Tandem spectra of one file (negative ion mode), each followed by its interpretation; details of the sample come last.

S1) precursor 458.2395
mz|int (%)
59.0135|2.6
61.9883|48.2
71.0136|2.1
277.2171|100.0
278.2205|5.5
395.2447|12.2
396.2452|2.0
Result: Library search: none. Candidate ion formulas, none certain: C22H36NO9-, score 0.85. CE 27.5.

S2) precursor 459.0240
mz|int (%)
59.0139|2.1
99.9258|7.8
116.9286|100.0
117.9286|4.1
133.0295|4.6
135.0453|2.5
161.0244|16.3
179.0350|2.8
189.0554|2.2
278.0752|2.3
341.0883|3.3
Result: Likely inorganic or metal-containing ion. Confidence 0.80. CE 27.5.

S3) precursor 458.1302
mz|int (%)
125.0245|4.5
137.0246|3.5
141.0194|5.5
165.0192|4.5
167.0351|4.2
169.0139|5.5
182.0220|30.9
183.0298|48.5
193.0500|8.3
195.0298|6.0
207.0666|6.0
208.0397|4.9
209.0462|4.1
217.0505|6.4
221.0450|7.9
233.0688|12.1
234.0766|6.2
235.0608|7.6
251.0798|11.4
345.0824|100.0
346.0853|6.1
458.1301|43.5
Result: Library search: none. No confident formula. CE 27.5.

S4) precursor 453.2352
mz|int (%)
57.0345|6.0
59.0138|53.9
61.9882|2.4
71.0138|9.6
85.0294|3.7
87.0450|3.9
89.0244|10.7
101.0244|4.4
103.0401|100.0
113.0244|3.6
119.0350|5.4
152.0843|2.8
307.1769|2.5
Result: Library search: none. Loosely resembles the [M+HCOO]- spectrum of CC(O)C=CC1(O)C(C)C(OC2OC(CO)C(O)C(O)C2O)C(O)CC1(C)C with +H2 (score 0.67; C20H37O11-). Candidate ion formulas, none certain: C20H37O11-, score 0.75; C21H33N4O7-, score 0.25. If C20H37O11-: assigned ions: 119.0350 C4H7O4-, 103.0401 C4H7O3-, 101.0244 C4H5O3-, 89.0244 C3H5O3-, 71.0138 C3H3O2-, 59.0138 C2H3O2-, 57.0345 C3H5O-. CE 27.5.

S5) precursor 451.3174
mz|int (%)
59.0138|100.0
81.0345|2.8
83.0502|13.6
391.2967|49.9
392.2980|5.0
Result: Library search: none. Candidate ion formulas, none certain: C25H43N2O5-, score 0.90. Top candidate: [M-H]- of C25H44N2O5. If C25H43N2O5-: assigned ions: 391.2967 C23H39N2O3-, 83.0502 C5H7O-, 59.0138 C2H3O2-. Precursor loses C2H4O2 to 391.2967. CE 27.5.

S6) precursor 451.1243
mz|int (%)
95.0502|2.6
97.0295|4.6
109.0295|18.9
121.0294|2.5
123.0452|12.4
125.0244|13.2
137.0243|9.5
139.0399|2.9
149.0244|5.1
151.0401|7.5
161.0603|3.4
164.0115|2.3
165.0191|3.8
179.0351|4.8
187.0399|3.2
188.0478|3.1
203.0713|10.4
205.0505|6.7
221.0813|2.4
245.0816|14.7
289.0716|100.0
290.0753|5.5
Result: Tentatively Catechin 7-O-glucopyranoside, OCC1OC(Oc2cc(O)c3c(c2)OC(c2ccc(O)c(O)c2)C(O)C3)C(O)C(O)C1O or a related isomer (C21H24O11, [M-H]-). Class: Flavonoids. Confidence 0.52. CE 27.5.
Candidates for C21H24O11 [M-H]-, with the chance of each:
0.38 Catechin 7-O-glucopyranoside, OCC1OC(Oc2cc(O)c3c(c2)OC(c2ccc(O)c(O)c2)C(O)C3)C(O)C(O)C1O
0.14 Catechin-5-O-glucoside, OCC1OC(Oc2cc(O)cc3c2CC(O)C(c2ccc(O)c(O)c2)O3)C(O)C(O)C1O
0.48 not listed
Assigned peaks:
97.0295 = C5H5O2-
109.0295 = C6H5O2-
123.0452 = C7H7O2-
125.0244 = C6H5O3-
137.0243 = C7H5O3-
149.0244 = C8H5O3-
151.0401 = C8H7O3-
179.0351 = C9H7O4-
203.0713 = C12H11O3-
205.0505 = C11H9O4-
245.0816 = C14H13O4-
289.0716 = C15H13O6-

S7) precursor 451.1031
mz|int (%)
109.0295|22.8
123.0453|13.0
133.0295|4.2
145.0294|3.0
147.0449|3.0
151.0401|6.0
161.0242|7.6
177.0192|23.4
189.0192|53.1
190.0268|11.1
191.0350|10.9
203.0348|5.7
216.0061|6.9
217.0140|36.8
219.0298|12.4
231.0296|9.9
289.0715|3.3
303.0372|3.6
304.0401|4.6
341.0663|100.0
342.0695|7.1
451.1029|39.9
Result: C24H19O9-; most likely C24H20O9 as [M-H]-. No structure assigned. Class: Flavonoids. Confidence 1.00. CE 27.5.
Candidates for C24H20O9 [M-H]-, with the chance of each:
0.30 Cinchonain-Ib, O=C1CC(c2ccc(O)c(O)c2)c2c(cc(O)c3c2OC(c2ccc(O)c(O)c2)C(O)C3)O1
0.21 cinchonain Id, O=C1CC(c2ccc(O)c(O)c2)c2c(O)cc3c(c2O1)CC(O)C(c1ccc(O)c(O)c1)O3
0.05 O=C1CC(c2ccc(O)c(O)c2)c2c(cc3c(c2O)CC(O)C(c2ccc(O)c(O)c2)O3)O1
0.44 not listed
Assigned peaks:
109.0295 = C6H5O2-
123.0453 = C7H7O2-
133.0295 = C8H5O2-
151.0401 = C8H7O3-
161.0242 = C9H5O3-
177.0192 = C9H5O4-
190.0268 = C10H6O4-•
191.0350 = C10H7O4-
203.0348 = C11H7O4-
219.0298 = C11H7O5-
231.0296 = C12H7O5-
341.0663 = C18H13O7-
451.1029 = C24H19O9- precursor

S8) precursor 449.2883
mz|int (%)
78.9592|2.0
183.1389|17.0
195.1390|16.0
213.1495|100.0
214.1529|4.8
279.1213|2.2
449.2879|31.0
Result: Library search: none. Candidate ion formulas, none certain: C21H41N2O8-, score 0.10. CE 27.5.

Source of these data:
Organism listed for the study: Pleuropterus multiflorus
Mass spectrometer: Q Exactive
Study: Reference metabolome of Pleuropterus multiflorus, several tissues, redundant spectra removed
